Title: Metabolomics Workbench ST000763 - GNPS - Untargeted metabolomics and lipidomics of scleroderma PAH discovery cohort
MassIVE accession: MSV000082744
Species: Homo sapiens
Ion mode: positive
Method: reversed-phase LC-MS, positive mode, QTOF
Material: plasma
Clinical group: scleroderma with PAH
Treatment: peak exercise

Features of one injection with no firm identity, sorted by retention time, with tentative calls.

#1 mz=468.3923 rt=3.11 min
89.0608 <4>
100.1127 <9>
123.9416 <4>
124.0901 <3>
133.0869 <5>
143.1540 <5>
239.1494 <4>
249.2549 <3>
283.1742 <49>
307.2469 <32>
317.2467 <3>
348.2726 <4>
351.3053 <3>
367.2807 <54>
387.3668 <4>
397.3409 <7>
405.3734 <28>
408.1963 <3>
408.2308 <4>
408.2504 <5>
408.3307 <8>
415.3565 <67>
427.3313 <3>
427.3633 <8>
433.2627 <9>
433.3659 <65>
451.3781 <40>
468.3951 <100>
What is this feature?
Small ions: 143.1540 C8H19N2+, 133.0869 C6H13O3+, 100.1127 C6H14N+, 89.0608 C4H9O2+.

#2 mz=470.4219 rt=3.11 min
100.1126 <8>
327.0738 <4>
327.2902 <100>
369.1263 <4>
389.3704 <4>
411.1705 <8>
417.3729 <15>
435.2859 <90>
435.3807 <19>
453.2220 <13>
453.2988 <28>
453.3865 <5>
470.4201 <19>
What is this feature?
Ion formula probably C28H56NO4+.

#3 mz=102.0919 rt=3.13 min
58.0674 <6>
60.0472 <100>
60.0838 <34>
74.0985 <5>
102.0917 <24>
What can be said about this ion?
Ion formula probably C5H12NO+.

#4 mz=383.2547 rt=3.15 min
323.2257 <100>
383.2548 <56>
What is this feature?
Ion formula probably C20H40KO4+. This ion alone may not settle the call. Some main peaks are unassigned, so the spectrum may be mixed.

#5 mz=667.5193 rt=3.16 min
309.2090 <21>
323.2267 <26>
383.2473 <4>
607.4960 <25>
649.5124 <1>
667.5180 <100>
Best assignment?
Tentative formulas, best first: C45H67N2O2+ 0.27. Precursor loses C2H4O2 to 607.4960.

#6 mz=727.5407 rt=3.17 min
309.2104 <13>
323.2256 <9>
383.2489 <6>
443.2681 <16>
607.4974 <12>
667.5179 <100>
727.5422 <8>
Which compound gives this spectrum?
Tentative formulas, best first: C40H76N2O7P+ 0.10. Precursor loses C2H4O2 to 667.5179.

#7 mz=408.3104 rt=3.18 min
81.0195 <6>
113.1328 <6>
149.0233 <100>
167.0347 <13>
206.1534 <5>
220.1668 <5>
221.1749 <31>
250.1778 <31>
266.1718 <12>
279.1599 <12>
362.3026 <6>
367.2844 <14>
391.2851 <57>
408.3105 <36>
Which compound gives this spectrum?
C24H42NO4+; most likely C24H38O4 as [M+NH4]+. No structure assigned. Class: Benzene and substituted derivatives. (p = 0.85).
Chance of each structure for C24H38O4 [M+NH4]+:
- Bis(2-ethylhexyl) terephthalate, CCCCC(CC)COC(=O)c1ccc(C(=O)OCC(CC)CCCC)cc1: 0.30
- bis(2-ethylhexyl) benzene-1,3-dicarboxylate, CCCCC(CC)COC(=O)c1cccc(C(=O)OCC(CC)CCCC)c1: 0.09
- dioctyl benzene-1,4-dicarboxylate, CCCCCCCCOC(=O)c1ccc(C(=O)OCCCCCCCC)cc1: 0.06
- bis(6-methylheptyl) benzene-1,3-dicarboxylate, CC(C)CCCCCOC(=O)c1cccc(C(=O)OCCCCCC(C)C)c1: 0.04
- dioctyl benzene-1,3-dicarboxylate, CCCCCCCCOC(=O)c1cccc(C(=O)OCCCCCCCC)c1: 0.04
- not listed: 0.47
Annotated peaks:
- 408.3105: C24H42NO4+ (precursor)
- 391.2851: C24H39O4+ loss of NH3
- 367.2844: C22H39O4+ loss of C2H3N
- 279.1599: C16H23O4+ loss of C8H19N
- 221.1749: C11H25O4+ loss of C13H17N
- 206.1534: C13H20NO+
- 167.0347: C8H7O4+
- 149.0233: C8H5O3+
- 113.1328: C8H17+

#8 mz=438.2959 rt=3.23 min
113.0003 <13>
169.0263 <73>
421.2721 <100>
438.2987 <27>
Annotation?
Tentative formulas, best first: C21H45NO6P+ 0.55. If C21H45NO6P+: assigned ions: 421.2721 C21H42O6P+, 169.0263 C4H10O5P+, 113.0003 CH6O4P+.
